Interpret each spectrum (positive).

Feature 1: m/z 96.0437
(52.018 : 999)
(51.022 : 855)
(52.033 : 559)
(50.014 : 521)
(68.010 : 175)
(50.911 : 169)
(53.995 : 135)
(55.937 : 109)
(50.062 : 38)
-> C5H6NO+; most likely C5H5NO as [M+H]+. No structure assigned. tR 23 s.
Peak assignments: 51.022 C4H3+ | 52.018 C3H2N+
Ranked candidates for C5H5NO [M+H]+: 2-Pyridone, O=c1cccc[nH]1 33% | pyran-4-imine, N=c1ccocc1 6% | 4-Pyridinol, O=c1cc[nH]cc1 5% | 3-hydroxypyridine, Oc1cccnc1 3% | other 53%

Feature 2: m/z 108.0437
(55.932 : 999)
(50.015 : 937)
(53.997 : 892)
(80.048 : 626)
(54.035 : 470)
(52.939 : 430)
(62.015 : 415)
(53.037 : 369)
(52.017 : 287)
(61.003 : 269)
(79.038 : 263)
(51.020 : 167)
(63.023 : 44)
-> C6H6NO+; most likely C6H5NO as [M+H]+. No structure assigned. tR 24 s.
Peak assignments: 53.037 C4H5+ | 53.997 C2NO+ | 54.035 C3H4N+ | 63.023 C5H3+ | 80.048 C5H6N+

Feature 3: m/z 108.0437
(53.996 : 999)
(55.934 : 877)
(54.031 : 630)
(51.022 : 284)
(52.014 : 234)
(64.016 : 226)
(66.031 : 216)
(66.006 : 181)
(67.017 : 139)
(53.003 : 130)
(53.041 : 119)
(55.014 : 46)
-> Composition C6H6NO+; not identified further. This scan alone may not settle the call. Some main peaks are unassigned, so the spectrum may be mixed. tR 25 s.

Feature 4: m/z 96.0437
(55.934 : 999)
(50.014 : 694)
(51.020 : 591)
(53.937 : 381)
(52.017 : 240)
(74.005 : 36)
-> Ion formula probably C5H6NO+. Some main peaks are unassigned, so the spectrum may be mixed. tR 25 s.

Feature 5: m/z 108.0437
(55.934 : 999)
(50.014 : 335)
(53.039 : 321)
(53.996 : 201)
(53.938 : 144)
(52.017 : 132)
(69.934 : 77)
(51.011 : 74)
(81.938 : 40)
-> C6H6NO+; most likely C6H5NO as [M+H]+. No structure assigned. Some main peaks are unassigned, so the spectrum may be mixed. tR 26 s.

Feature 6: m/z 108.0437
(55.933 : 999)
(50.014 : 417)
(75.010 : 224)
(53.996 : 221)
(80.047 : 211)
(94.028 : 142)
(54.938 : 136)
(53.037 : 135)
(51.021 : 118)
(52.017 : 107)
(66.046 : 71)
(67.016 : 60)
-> C6H6NO+; most likely C6H5NO as [M+H]+. No structure assigned. tR 27 s.

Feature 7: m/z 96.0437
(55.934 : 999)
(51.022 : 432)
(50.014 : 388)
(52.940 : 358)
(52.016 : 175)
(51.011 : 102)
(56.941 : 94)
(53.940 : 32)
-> Ion formula probably C5H6NO+. Some main peaks are unassigned, so the spectrum may be mixed. tR 28 s.

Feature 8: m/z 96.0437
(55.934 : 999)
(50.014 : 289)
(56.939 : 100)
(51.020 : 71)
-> Ion formula probably C5H6NO+. Some main peaks are unassigned, so the spectrum may be mixed. tR 28 s.

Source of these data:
Organism or sample type: Antarctic bacteria
Instrument: Agilent QTOF
Sample metadata: medium: IMA; treatment: lipopolysaccharide (LPS)
Project: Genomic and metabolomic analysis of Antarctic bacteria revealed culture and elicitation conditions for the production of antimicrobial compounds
